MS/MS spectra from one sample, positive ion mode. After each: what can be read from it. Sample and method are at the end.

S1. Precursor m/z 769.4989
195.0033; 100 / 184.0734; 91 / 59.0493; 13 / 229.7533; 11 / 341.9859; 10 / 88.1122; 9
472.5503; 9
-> Fragments with one fitting formula: 88.1122 C5H14N+, 59.0493 C3H7O+. No formula scored well. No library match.

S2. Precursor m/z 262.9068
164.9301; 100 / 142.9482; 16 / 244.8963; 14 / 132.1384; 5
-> Reads as inorganic or metal-containing ion.

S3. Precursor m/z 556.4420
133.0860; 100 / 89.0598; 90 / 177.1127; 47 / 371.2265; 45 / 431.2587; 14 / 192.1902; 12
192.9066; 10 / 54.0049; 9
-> [M+NH4]+ of C28H58O9; probably Octaethylene glycol monododecyl ether, CCCCCCCCCCCCOCCOCCOCCOCCOCCOCCOCCOCCO or a near isomer. Likely class: Organooxygen compounds.
Chance of each structure for C28H58O9 [M+NH4]+: Octaethylene glycol monododecyl ether, CCCCCCCCCCCCOCCOCCOCCOCCOCCOCCOCCOCCO 74%; something else 26%
Peak formulas, by exact mass: 371.2265 C16H35O9+; 177.1127 C8H17O4+; 133.0860 C6H13O3+; 89.0598 C4H9O2+

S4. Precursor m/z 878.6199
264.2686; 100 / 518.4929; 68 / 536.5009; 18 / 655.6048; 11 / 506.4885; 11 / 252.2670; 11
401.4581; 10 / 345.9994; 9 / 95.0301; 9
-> Tentatively the lipid Hex2Cer 34:1;O3 (C46H87NO14, [M+H]+).
Peak formulas, by exact mass: 655.6048 C44H79O3+; 518.4929 C34H64NO2+; 264.2686 C18H34N+

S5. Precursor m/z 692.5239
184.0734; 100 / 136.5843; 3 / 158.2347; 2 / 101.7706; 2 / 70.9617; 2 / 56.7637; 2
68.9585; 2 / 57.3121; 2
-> Lipid PC 29:0 (C37H74NO8P, [M+H]+); chains and positions are not fixed.
Peak formulas, by exact mass: 184.0734 C5H15NO4P+

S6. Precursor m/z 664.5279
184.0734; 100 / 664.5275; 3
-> C36H75NO7P+; most likely C36H74NO7P as [M+H]+. No structure assigned. This scan alone may not settle the call.
Peak formulas, by exact mass: 664.5275 precursor; 184.0734 C5H15NO4P+

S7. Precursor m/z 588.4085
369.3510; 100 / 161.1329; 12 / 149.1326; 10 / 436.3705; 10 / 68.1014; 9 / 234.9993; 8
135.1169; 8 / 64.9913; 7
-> Fragments with one fitting formula: 161.1329 C12H17+, 149.1326 C11H17+, 135.1169 C10H15+. No formula scored well. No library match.

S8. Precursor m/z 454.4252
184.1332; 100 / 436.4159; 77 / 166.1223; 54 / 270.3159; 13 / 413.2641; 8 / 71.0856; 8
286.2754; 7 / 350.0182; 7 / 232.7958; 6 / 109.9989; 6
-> [M+H]+ of C28H55NO3; a weak lead is 10-(octadecylamino)-10-oxodecanoic acid, CCCCCCCCCCCCCCCCCCNC(=O)CCCCCCCCC(=O)O or something close to it. Likely class: Fatty Acyls.
Chance of each structure for C28H55NO3 [M+H]+: 10-(octadecylamino)-10-oxodecanoic acid, CCCCCCCCCCCCCCCCCCNC(=O)CCCCCCCCC(=O)O 69%; something else 31%
Peak formulas, by exact mass: 436.4159 C28H54NO2+ loss of H2O; 286.2754 C17H36NO2+; 270.3159 C18H40N+; 184.1332 C10H18NO2+; 166.1223 C10H16NO+; 71.0856 C5H11+

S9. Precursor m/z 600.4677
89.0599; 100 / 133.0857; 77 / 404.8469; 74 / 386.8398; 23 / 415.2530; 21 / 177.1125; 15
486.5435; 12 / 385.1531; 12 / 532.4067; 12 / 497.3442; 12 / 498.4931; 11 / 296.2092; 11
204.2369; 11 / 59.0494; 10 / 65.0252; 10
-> [M+NH4]+ of C30H62O10; probably Polidocanol, CCCCCCCCCCCCOCCOCCOCCOCCOCCOCCOCCOCCOCCO or a near isomer. Likely class: Organooxygen compounds.
Chance of each structure for C30H62O10 [M+NH4]+: Polidocanol, CCCCCCCCCCCCOCCOCCOCCOCCOCCOCCOCCOCCOCCO 85%; something else 15%
Peak formulas, by exact mass: 415.2530 C18H39O10+; 177.1125 C8H17O4+; 133.0857 C6H13O3+; 89.0599 C4H9O2+; 59.0494 C3H7O+

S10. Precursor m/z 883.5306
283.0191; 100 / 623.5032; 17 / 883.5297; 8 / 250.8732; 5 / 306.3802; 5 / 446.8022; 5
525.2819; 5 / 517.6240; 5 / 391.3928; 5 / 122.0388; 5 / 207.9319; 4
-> C45H81NaO13P+; most likely C45H81O13P as [M+Na]+. No structure assigned. Likely class: Glycerophospholipids.
Peak formulas, by exact mass: 883.5297 precursor; 283.0191 C6H13NaO9P+

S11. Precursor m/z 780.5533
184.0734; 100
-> Likely the lipid PC 36:5 (C44H78NO8P, [M+H]+).
Peak formulas, by exact mass: 184.0734 C5H15NO4P+

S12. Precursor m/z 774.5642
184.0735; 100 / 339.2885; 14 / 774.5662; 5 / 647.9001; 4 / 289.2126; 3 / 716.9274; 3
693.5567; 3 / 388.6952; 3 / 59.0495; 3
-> Likely the lipid PC 34:2;O (C42H80NO9P, [M+H]+).
Peak formulas, by exact mass: 774.5662 precursor; 339.2885 C21H39O3+; 184.0735 C5H15NO4P+

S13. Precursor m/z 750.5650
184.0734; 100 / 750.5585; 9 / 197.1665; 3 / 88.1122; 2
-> Tentative composition C40H81NO9P+. Likely class: Glycerophospholipids.
Chance of each structure for C40H81NO9P [M]+: CCCCCCCCCCCCCCCC(=O)OC(C(=O)CCCCCCCCCCCCCCC)C(COP(=O)(O)OCC[N+](C)(C)C)OO 24%; something else 76%
Peak formulas, by exact mass: 750.5585 precursor; 184.0734 C5H15NO4P+

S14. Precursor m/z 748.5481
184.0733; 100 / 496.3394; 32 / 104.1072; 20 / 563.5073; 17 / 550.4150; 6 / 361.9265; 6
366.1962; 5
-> Tentatively the lipid PC 32:1;O (C40H78NO9P, [M+H]+).
Peak formulas, by exact mass: 563.5073 C39H65NO+•; 496.3394 C24H51NO7P+; 184.0733 C5H15NO4P+; 104.1072 C5H14NO+

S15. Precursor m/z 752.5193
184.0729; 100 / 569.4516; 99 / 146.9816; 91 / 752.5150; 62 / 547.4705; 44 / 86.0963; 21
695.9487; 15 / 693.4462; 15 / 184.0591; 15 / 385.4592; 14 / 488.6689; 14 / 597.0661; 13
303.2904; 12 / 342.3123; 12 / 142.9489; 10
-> Neutral losses: C3H9N to 693.4462. Fragments with one fitting formula: 86.0963 C5H12N+. No formula scored well. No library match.

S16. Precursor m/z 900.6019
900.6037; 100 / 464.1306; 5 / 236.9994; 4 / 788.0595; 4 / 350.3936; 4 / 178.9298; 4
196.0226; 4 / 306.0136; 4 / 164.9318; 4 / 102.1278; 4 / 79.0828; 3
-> Ion formula C46H87NNaO14+; adduct and structure open. This ion alone may not settle the call.

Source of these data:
Organism or sample type: Homo sapiens
Acquired on: Thermo Q Exactive Orbitrap
Extract: butanol-methanol (1:1)
Material: LNCaP AI cells
Method: positive polarity, reversed-phase C18
Strain: LNCaP AI
Sample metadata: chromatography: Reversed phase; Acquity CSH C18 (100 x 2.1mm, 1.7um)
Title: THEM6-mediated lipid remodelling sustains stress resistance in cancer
